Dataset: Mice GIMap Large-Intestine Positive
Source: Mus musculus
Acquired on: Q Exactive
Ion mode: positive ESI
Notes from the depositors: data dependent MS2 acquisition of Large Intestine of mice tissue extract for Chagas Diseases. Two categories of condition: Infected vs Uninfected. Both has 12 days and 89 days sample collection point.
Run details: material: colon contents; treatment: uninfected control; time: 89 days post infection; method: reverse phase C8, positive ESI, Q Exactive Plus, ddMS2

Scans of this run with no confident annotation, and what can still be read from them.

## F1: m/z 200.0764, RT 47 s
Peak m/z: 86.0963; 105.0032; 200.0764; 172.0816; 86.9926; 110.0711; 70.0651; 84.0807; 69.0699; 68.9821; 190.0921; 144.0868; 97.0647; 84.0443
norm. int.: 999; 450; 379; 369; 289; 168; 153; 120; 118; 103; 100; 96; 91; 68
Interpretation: Losses from the precursor: CO to 172.0816.

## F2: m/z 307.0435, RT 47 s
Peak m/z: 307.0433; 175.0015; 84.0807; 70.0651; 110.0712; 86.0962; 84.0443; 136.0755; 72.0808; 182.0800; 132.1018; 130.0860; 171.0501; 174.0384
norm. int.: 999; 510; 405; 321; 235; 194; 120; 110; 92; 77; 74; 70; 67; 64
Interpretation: Losses from the precursor: C5H8O4 to 175.0015. By mass alone: 130.0860 C6H12NO2+, 110.0712 C5H8N3+, 86.0962 C5H12N+, 84.0807 C5H10N+, 84.0443 C4H6NO+, 72.0808 C4H10N+, 70.0651 C4H8N+. Tentative formulas, best first: C8H12N4O7P+ (score 0.20, explains 89%); C9H12ClN4O6+ (score 0.09, explains 85%).

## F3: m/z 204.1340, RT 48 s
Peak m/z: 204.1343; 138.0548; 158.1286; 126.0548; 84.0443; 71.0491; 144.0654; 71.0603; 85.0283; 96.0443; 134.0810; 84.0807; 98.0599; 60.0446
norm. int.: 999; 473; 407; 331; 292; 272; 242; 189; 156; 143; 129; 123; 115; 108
label: C8H18N3O3+ (precursor); -; C7H16N3O+ loss of CH2O2; C6H8NO2+ loss of C2H10N2O; C4H6NO+ loss of C4H12N2O2; C4H7O+ loss of C4H11N3O2; C6H10NO3+ loss of C2H8N2; C3H7N2+ loss of C5H11NO3; C4H5O2+ loss of C4H13N3O; C5H6NO+ loss of C3H12N2O2; C5H12NO3+ loss of C3H6N2; C5H10N+ loss of C3H8N2O3; C5H8NO+ loss of C3H10N2O2; C2H6NO+ loss of C6H12N2O2
Interpretation: Likely formula C8H17N3O3 ([M+H]+, ion C8H18N3O3+). (p = 0.86).
Possible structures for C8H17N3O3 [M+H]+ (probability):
0.15 CN=C(NC)NCCCC(O)C(=O)O (in silico)
0.85 other

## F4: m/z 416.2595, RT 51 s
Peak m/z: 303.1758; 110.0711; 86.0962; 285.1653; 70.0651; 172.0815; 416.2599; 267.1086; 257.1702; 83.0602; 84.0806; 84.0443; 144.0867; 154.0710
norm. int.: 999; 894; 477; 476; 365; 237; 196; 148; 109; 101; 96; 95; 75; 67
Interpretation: By mass alone: 110.0711 C5H8N3+, 86.0962 C5H12N+, 84.0806 C5H10N+, 84.0443 C4H6NO+, 83.0602 C4H7N2+, 70.0651 C4H8N+.

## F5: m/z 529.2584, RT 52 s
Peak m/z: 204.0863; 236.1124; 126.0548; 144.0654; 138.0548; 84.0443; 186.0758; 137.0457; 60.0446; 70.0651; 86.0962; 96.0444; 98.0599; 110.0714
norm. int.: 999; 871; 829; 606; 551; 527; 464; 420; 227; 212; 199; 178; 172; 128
label: C8H14NO5+; C9H18NO6+; C6H8NO2+; C6H10NO3+; C7H8NO2+; C4H6NO+; C8H12NO4+; C5H5N4O+; C2H6NO+; C4H8N+; C5H12N+; C5H6NO+; C5H8NO+; C5H8N3+
Interpretation: Ion formula probably C20H38N6NaO9+. This ion alone may not settle the call. (p = 0.73)

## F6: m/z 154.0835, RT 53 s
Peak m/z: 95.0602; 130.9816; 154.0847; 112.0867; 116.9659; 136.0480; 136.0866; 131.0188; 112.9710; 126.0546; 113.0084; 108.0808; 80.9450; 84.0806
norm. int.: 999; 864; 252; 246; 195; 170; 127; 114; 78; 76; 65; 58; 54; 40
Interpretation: Ion formula C6H13NNaO2+; adduct and structure open. This ion alone may not settle the call. Some main peaks are unassigned, so the spectrum may be mixed.

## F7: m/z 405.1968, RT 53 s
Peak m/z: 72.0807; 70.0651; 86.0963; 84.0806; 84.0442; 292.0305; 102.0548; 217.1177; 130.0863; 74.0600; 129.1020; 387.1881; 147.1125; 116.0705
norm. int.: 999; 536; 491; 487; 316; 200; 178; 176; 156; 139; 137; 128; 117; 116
label: C4H10N+; C4H8N+; C5H12N+; C5H10N+; C4H6NO+; -; C4H8NO2+; C9H17N2O4+ loss of C7H12N2O4; C6H12NO2+; C3H8NO+; C6H13N2O+; -; C6H15N2O2+; C5H10NO2+
Interpretation: Likely formula C16H28N4O8 ([M+H]+, ion C16H29N4O8+). (p = 0.85)

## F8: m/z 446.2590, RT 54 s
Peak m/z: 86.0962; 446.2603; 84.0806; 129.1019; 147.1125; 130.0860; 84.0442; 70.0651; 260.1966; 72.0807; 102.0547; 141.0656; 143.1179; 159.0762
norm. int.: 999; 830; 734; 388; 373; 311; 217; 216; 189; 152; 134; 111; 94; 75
label: C5H12N+; C19H36N5O7+ (precursor); C5H10N+; C6H13N2O+; C6H15N2O2+; C6H12NO2+; C4H6NO+; C4H8N+; C12H26N3O3+ loss of C7H10N2O4; C4H10N+; C4H8NO2+; C6H9N2O2+; C7H15N2O+; C6H11N2O3+
Interpretation: Likely formula C19H35N5O7 ([M+H]+, ion C19H36N5O7+). (p = 0.89)

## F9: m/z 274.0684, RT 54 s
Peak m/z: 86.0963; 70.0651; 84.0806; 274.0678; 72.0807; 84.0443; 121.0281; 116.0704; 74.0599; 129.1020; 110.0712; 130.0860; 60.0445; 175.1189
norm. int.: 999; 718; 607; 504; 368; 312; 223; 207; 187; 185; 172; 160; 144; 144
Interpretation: By mass alone: 130.0860 C6H12NO2+, 129.1020 C6H13N2O+, 116.0704 C5H10NO2+, 110.0712 C5H8N3+, 86.0963 C5H12N+, 84.0806 C5H10N+, 84.0443 C4H6NO+, 74.0599 C3H8NO+, 72.0807 C4H10N+, 70.0651 C4H8N+, 60.0445 C2H6NO+. Tentative formulas, best first: C7H17NO8P+ (score 0.23, explains 80%).

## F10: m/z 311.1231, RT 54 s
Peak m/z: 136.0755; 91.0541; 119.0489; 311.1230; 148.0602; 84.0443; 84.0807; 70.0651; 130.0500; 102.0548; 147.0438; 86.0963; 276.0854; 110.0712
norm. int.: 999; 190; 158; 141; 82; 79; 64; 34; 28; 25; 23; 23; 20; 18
label: C8H10NO+ loss of C6H9NO5; C7H7+; C8H7O+ loss of C6H12N2O5; C14H19N2O6+ (precursor); C5H10NO4+ loss of C9H9NO2; C4H6NO+; C5H10N+; -; -; -; -; -; -; -
Interpretation: Likely tyrosylglutamic acid, NC(Cc1ccc(O)cc1)C(=O)NC(CCC(=O)O)C(=O)O or a close isomer (C14H18N2O6, [M+H]+). (p = 0.76).
Possible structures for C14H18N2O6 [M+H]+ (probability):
0.76 tyrosylglutamic acid, NC(Cc1ccc(O)cc1)C(=O)NC(CCC(=O)O)C(=O)O
0.24 other

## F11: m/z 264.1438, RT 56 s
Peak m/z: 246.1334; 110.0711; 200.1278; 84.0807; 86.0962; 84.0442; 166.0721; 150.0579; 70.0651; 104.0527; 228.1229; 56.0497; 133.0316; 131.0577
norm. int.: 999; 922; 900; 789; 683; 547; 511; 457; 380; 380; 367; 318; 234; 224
label: C11H20NO5+ loss of H2O; -; C10H18NO3+ loss of CH2O2 + H2O; C5H10N+ loss of C6H12O6; C5H12N+ loss of C6H10O6; C4H6NO+ loss of C7H16O5; -; -; C4H8N+ loss of C7H14O6; -; C11H18NO4+ loss of 2 H2O; C3H6N+; -; -
Interpretation: Ion formula probably C11H22NO6+. (p = 0.86)

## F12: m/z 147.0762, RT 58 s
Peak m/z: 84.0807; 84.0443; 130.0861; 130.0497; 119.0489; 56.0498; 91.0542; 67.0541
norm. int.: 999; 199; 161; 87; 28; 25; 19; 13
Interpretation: Ion formula C5H11N2O3+; adduct and structure open.

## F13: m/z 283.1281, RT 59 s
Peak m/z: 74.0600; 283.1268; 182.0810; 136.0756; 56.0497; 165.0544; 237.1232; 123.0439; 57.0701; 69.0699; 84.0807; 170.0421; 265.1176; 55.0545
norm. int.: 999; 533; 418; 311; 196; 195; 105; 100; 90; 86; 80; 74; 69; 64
label: C3H8NO+; C13H19N2O5+ (precursor); C9H12NO3+ loss of C4H7NO2; C8H10NO+ loss of C5H9NO4; C3H6N+; C9H9O3+ loss of C4H10N2O2; C12H17N2O3+ loss of CH2O2; C7H7O2+ loss of C6H12N2O3; C4H9+; C5H9+; C5H10N+ loss of C8H9NO5; -; C13H17N2O4+ loss of H2O; C4H7+
Interpretation: Likely Thr-Tyr, CC(O)C(N)C(=O)NC(Cc1ccc(O)cc1)C(=O)O or a close isomer (C13H18N2O5, [M+H]+). Likely class: Carboxylic acids and derivatives. (p = 0.74).
Possible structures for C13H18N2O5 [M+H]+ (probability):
0.74 Thr-Tyr, CC(O)C(N)C(=O)NC(Cc1ccc(O)cc1)C(=O)O
0.26 other

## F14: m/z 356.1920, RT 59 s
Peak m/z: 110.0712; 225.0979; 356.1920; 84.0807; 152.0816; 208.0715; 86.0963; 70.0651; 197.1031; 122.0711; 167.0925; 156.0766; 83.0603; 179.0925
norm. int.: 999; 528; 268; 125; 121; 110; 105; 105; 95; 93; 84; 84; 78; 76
label: C5H8N3+; C9H13N4O3+ loss of C6H13NO2; C15H26N5O5+ (precursor); C5H10N+; C7H10N3O+; C9H10N3O3+ loss of C6H16N2O2; C5H12N+; C4H8N+; C8H13N4O2+ loss of C7H13NO3; C6H8N3+; C7H11N4O+ loss of C8H15NO4; C6H10N3O2+; C4H7N2+; C8H11N4O+ loss of C7H15NO4
Interpretation: [M+H]+ of C15H25N5O5; a weak lead is CC(C)CC(NC(=O)C(Cc1cnc[nH]1)NC(=O)C(N)CO)C(=O)O or something close to it. (p = 0.52).
Possible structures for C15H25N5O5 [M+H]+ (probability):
0.11 CCC(C)C(NC(=O)C(Cc1cnc[nH]1)NC(=O)C(N)CO)C(=O)O
0.04 CC(C)CC(NC(=O)C(Cc1cnc[nH]1)NC(=O)C(N)CO)C(=O)O
0.85 other

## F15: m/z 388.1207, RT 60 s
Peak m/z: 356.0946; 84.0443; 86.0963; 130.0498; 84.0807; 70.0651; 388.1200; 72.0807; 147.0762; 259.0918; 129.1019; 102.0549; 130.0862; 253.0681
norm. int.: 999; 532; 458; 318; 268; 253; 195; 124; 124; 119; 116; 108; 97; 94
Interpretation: Losses from the precursor: CH4O to 356.0946. By mass alone: 147.0762 C5H11N2O3+, 130.0862 C6H12NO2+, 130.0498 C5H8NO3+, 129.1019 C6H13N2O+, 102.0549 C4H8NO2+, 86.0963 C5H12N+, 84.0807 C5H10N+, 84.0443 C4H6NO+, 72.0807 C4H10N+, 70.0651 C4H8N+.

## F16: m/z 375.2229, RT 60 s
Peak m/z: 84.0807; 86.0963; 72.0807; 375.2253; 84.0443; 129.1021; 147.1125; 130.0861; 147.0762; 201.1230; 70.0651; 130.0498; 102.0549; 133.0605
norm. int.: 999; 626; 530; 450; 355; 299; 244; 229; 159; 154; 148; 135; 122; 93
label: C5H10N+; C5H12N+; C4H10N+; C16H31N4O6+ (precursor); C4H6NO+; C6H13N2O+; C6H15N2O2+; C6H12NO2+; C5H11N2O3+; C9H17N2O3+ loss of C7H14N2O3; C4H8N+; C5H8NO3+; C4H8NO2+; C4H9N2O3+
Interpretation: [M+H]+ of C16H30N4O6; a weak lead is glutamylvalyllysine, CC(C)C(NC(=O)C(N)CCC(=O)O)C(=O)NC(CCCCN)C(=O)O or something close to it. Likely class: Polypeptides. (p = 0.55).
Possible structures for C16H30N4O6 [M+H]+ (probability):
0.55 glutamylvalyllysine, CC(C)C(NC(=O)C(N)CCC(=O)O)C(=O)NC(CCCCN)C(=O)O
0.45 other

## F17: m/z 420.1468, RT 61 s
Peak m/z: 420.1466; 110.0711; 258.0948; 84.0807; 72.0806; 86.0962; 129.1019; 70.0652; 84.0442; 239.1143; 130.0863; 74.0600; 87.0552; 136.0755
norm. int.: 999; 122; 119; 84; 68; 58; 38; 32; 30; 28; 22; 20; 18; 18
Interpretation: Losses from the precursor: C6H10O5 to 258.0948. By mass alone: 136.0755 C8H10NO+, 130.0863 C6H12NO2+, 129.1019 C6H13N2O+, 110.0711 C5H8N3+, 87.0552 C3H7N2O+, 86.0962 C5H12N+, 84.0807 C5H10N+, 84.0442 C4H6NO+, 74.0600 C3H8NO+, 72.0806 C4H10N+, 70.0652 C4H8N+.

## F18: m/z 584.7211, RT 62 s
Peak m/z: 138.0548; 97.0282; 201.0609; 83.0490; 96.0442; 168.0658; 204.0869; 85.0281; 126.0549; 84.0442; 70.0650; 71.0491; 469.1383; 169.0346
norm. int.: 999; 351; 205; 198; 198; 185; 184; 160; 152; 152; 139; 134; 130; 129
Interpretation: By mass alone: 168.0658 C8H10NO3+, 138.0548 C7H8NO2+, 126.0549 C6H8NO2+, 97.0282 C5H5O2+, 96.0442 C5H6NO+, 85.0281 C4H5O2+, 84.0442 C4H6NO+, 83.0490 C5H7O+, 71.0491 C4H7O+, 70.0650 C4H8N+.

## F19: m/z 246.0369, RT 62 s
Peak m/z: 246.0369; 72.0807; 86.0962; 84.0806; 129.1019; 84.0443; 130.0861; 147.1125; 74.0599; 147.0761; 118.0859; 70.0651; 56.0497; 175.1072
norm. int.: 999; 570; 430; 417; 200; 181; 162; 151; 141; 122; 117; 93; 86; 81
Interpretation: Ion formula probably C10H9NNaO5+. This ion alone may not settle the call. Some main peaks are unassigned, so the spectrum may be mixed.

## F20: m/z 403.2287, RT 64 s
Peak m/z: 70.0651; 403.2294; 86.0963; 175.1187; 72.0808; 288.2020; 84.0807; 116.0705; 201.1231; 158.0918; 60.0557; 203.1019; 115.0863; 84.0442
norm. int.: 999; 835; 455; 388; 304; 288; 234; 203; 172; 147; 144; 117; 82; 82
label: C4H8N+; C16H31N6O6+ (precursor); C5H12N+; C6H15N4O2+; C4H10N+; C12H26N5O3+ loss of C4H5NO3; C5H10N+; C5H10NO2+; C9H17N2O3+; C6H12N3O2+; -; C8H15N2O4+; C5H11N2O+; C4H6NO+
Interpretation: [M+H]+ of C16H30N6O6; a weak lead is leucylaspartylarginine, CC(C)CC(N)C(=O)NC(CC(=O)O)C(=O)NC(CCCN=C(N)N)C(=O)O or something close to it. Likely class: Polypeptides. (p = 0.51)

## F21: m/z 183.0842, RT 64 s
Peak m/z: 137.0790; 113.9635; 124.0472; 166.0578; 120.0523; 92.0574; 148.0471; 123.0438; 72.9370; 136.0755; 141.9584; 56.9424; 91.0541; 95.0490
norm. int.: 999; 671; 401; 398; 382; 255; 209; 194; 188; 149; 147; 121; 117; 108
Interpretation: Ion formula C9H12NO3+; adduct and structure open. The selected precursor is its M+1 isotope peak.

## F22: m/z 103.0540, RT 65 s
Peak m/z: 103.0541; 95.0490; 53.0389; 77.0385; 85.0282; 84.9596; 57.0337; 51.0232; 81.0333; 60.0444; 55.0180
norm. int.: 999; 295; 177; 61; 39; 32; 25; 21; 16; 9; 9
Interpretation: Ion formula C8H7+; adduct and structure open.

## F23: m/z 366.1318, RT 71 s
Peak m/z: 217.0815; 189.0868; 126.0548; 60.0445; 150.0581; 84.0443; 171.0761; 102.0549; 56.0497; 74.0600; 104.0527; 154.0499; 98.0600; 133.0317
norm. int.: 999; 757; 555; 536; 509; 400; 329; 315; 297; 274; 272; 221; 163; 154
label: C8H13N2O5+ loss of C5H11NO2S; C7H13N2O4+ loss of C6H11NO3S; C6H8NO2+; C2H6NO+; C5H12NO2S+; C4H6NO+; C7H11N2O3+ loss of C6H13NO4S; C4H8NO2+; C3H6N+; C3H8NO+; C4H10NS+; C7H8NO3+; C5H8NO+; C5H9O2S+
Interpretation: Likely formula C13H23N3O7S ([M+H]+, ion C13H24N3O7S+). (p = 0.80).
Possible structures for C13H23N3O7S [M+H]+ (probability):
0.21 Ser-Glu-Met, CSCCC(NC(=O)C(CCC(=O)O)NC(=O)C(N)CO)C(=O)O
0.18 Thr-Asp-Met, CSCCC(NC(=O)C(CC(=O)O)NC(=O)C(N)C(C)O)C(=O)O
0.61 other

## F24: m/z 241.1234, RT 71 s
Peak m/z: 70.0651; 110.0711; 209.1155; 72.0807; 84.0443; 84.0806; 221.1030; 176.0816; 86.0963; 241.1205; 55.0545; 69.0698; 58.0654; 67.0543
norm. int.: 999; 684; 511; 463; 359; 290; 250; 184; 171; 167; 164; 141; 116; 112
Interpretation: By mass alone: 110.0711 C5H8N3+, 86.0963 C5H12N+, 72.0807 C4H10N+, 70.0651 C4H8N+, 69.0698 C5H9+, 67.0543 C5H7+, 58.0654 C3H8N+, 55.0545 C4H7+.

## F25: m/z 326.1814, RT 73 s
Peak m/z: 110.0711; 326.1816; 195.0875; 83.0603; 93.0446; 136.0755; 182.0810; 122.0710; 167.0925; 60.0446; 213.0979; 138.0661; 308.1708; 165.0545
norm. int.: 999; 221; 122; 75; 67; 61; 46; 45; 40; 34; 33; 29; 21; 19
label: C5H8N3+; C14H24N5O4+ (precursor); C8H11N4O2+ loss of C6H13NO2; C4H7N2+; C5H5N2+; C8H10NO+ loss of C6H14N4O3; C9H12NO3+ loss of C5H12N4O; C6H8N3+; C7H11N4O+ loss of C7H13NO3; -; -; -; -; -
Interpretation: Likely formula C14H23N5O4 ([M+H]+, ion C14H24N5O4+). (p = 1.00).
Possible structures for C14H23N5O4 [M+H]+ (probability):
0.06 CC(C)CC(NC(=O)CNC(=O)C(N)Cc1cnc[nH]1)C(=O)O
0.05 CCC(C)C(NC(=O)CNC(=O)C(N)Cc1cnc[nH]1)C(=O)O
0.89 other

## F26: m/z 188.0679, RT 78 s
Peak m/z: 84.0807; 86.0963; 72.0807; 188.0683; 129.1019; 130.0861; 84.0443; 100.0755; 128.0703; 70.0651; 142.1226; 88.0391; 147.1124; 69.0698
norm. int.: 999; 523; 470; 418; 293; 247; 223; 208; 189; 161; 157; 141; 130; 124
label: C5H10N+ loss of C4HNaO2; -; -; C9H11NNaO2+ (precursor); -; -; C4H6NO+ loss of C5H5NaO; C5H10NO+ loss of C4HNaO; C6H10NO2+ loss of C3HNa; C4H8N+ loss of C5H3NaO2; -; C3H6NO2+ loss of C6H5Na; -; C5H9+ loss of C4H2NNaO2
Interpretation: Ion formula probably C9H11NNaO2+. This ion alone may not settle the call. (p = 0.66)

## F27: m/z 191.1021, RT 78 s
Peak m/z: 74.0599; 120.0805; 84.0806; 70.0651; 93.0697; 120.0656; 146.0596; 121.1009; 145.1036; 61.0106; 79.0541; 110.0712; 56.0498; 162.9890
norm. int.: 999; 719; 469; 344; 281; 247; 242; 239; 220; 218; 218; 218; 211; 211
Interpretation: Ion formula probably C7H15N2O4+.

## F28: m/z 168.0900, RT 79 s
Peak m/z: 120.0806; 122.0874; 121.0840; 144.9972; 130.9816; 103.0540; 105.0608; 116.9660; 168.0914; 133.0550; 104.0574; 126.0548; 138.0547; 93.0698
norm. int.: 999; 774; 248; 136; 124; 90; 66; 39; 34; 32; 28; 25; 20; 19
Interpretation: By mass alone: 120.0806 C8H10N+, 103.0540 C8H7+.

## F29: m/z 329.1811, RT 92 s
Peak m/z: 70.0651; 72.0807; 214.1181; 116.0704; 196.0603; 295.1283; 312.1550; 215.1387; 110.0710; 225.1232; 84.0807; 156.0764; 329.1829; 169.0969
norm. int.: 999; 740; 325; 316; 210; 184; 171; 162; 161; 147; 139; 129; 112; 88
label: C4H8N+; C4H10N+; C9H16N3O3+ loss of C5H9NO2; C5H10NO2+; C9H10NO4+ loss of C5H15N3O; -; C14H22N3O5+ loss of NH3; C10H19N2O3+ loss of C4H6N2O2; C5H8N3+; C11H17N2O3+ loss of C3H8N2O2; C5H10N+; C6H10N3O2+ loss of C8H15NO3; C14H25N4O5+ (precursor); C8H13N2O2+ loss of C6H12N2O3
Interpretation: [M+H]+ of C14H24N4O5; a weak lead is Val-Asn-Pro, CC(C)C(N)C(=O)NC(CC(N)=O)C(=O)N1CCCC1C(=O)O or something close to it. (p = 0.52).
Possible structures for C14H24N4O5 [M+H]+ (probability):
0.39 Val-Asn-Pro, CC(C)C(N)C(=O)NC(CC(N)=O)C(=O)N1CCCC1C(=O)O
0.61 other
